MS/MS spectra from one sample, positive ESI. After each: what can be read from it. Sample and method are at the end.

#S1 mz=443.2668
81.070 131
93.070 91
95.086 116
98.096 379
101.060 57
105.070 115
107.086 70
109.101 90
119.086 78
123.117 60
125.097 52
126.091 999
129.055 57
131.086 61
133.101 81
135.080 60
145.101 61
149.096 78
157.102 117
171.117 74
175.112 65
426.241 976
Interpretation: Precursor loses NH3 to 426.241. By mass alone: 171.117 C13H15+, 157.102 C12H13+, 149.096 C10H13O+, 145.101 C11H13+, 135.080 C9H11O+, 133.101 C10H13+, 131.086 C10H11+, 129.055 C6H9O3+, 126.091 C7H12NO+, 125.097 C8H13O+, 123.117 C9H15+, 119.086 C9H11+, 109.101 C8H13+, 107.086 C8H11+, 105.070 C8H9+, 101.060 C5H9O2+, 98.096 C6H12N+, 95.086 C7H11+, 93.070 C7H9+, 81.070 C6H9+. Ranked ion formulas (unconfirmed): C27H36N2NaO2+ 0.42; C23H40ClN2O4+ 0.17. Observed at 639 s.

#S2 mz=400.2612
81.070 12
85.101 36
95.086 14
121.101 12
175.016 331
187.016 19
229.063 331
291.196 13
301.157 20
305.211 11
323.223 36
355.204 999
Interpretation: Precursor loses C2H7N to 355.204. Ranked ion formulas (unconfirmed): C21H39NO4P+ 0.87. Assuming C21H39NO4P+: fragment formulas: 355.204 C19H32O4P+, 229.063 C10H14O4P+, 175.016 C6H8O4P+. Observed at 639 s.

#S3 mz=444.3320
93.070 59 C7H9+
95.086 74 C7H11+
105.070 55 C8H9+
107.086 55 C8H11+
109.101 60 C8H13+
117.055 116 C5H9O3+
118.058 117
119.059 51
123.080 68 C8H11O+
133.101 73 C10H13+
135.080 136 C9H11O+
145.101 51 C11H13+
147.117 51 C11H15+
149.096 285 C10H13O+
151.112 58 C10H15O+
165.091 48 C10H13O2+
305.212 270
331.228 88 C21H31O3+
335.223 187
337.238 482
363.253 764 C22H35O4+ (C2H11NO2 lost)
395.280 999 C23H39O5+ (CH7NO lost)
Interpretation: Ion C24H46NO6+, likely [M+NH4]+ of C24H42O6; structure open. Estimated probability 0.82. Observed at 648 s.

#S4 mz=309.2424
79.055 122 C6H7+
81.070 247 C6H9+
83.086 121 C6H11+
93.070 273 C7H9+
95.049 177 C6H7O+
95.086 210 C7H11+
105.070 191 C8H9+
107.086 270 C8H11+
109.101 239 C8H13+
119.086 118 C9H11+
121.101 124 C9H13+
125.096 158 C8H13O+
133.101 167 C10H13+
135.117 157 C10H15+
147.117 185 C11H15+
149.132 166 C11H17+
151.112 264 C10H15O+
161.133 194 C12H17+
171.117 109
203.127 115
241.195 142 C18H25+ (CH8O3 lost)
277.216 999 C18H29O2+ (CH4O lost)
Interpretation: Likely the lipid FA 18:3;O methyl ester (C19H32O3, [M+H]+). Estimated probability 0.74. Observed at 649 s.

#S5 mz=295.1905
81.070 38
83.086 35
95.049 38
95.086 49 C7H11+
101.060 38
105.070 34
109.101 43 C8H13+
119.086 43 C9H11+
121.101 43 C9H13+
129.055 73 C6H9O3+
137.096 44 C9H13O+
155.071 80 C8H11O3+
179.107 999 C11H15O2+
211.133 159 C12H19O3+ (C5H8O lost)
221.133 44
235.149 38
235.169 88 C15H23O2+ (C2H4O2 lost)
263.143 45
263.165 495 C16H23O3+ (CH4O lost)
263.198 35
277.218 34
295.193 477 C17H27O4+ precursor
Interpretation: Ion C17H27O4+, likely [M+H]+ of C17H26O4; structure open. Estimated probability 0.88. Observed at 638 s.

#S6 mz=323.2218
81.070 99 C6H9+
93.070 143 C7H9+
95.049 84 C6H7O+
95.086 139 C7H11+
107.086 170 C8H11+
109.101 82 C8H13+
119.086 88 C9H11+
121.102 69 C9H13+
123.081 75 C8H11O+
133.101 86 C10H13+
135.081 606 C9H11O+
137.096 175 C9H13O+
139.112 82 C9H15O+
149.096 145 C10H13O+
163.112 105 C11H15O+
167.107 112 C10H15O2+
171.117 74 C13H15+
189.128 76 C13H17O+
221.154 107 C14H21O2+
259.170 127 C17H23O2+ (C2H8O2 lost)
288.240 122
291.196 999 C18H27O3+ (CH4O lost)
Interpretation: Ion C19H31O4+, likely [M+H]+ of C19H30O4; structure open. Estimated probability 0.79. Observed at 637 s.

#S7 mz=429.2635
81.070 126 C6H9+
93.070 114 C7H9+
95.086 169 C7H11+
107.085 113 C8H11+
109.101 163 C8H13+
119.086 121 C9H11+
121.101 115 C9H13+
133.101 105 C10H13+
147.117 113 C11H15+
313.226 120
313.263 92
333.219 122
335.294 194
351.231 95
352.321 311
361.217 126 C25H29O2+ (CH8O3 lost)
362.277 332
379.225 264
380.236 87
397.236 131
411.253 622 C26H35O4+ (H2O lost)
429.264 999 C26H37O5+ precursor
Interpretation: Ion formula probably C26H37O5+. Estimated probability 0.72. Observed at 648 s.

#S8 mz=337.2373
83.086 16
85.065 22
85.101 120 C6H13+
86.105 56
89.060 559
90.063 159
93.070 17
95.086 20
97.101 14
107.070 23
121.101 16
133.086 117
134.089 58
137.096 14
149.096 37
151.097 298 C6H15O4+
152.100 143
221.154 999 C14H21O2+
249.185 684 C16H25O2+ (C4H8O2 lost)
258.251 18
305.212 107 C19H29O3+ (CH4O lost)
320.288 155
Interpretation: Ion C20H33O4+, likely [M+H]+ of C20H32O4; structure open. Estimated probability 0.86. Observed at 645 s.

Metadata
Source given for the study: Ocean Environmental Samples
Mass spectrometer: Q Exactive
Sample metadata: method: Q Exactive
Data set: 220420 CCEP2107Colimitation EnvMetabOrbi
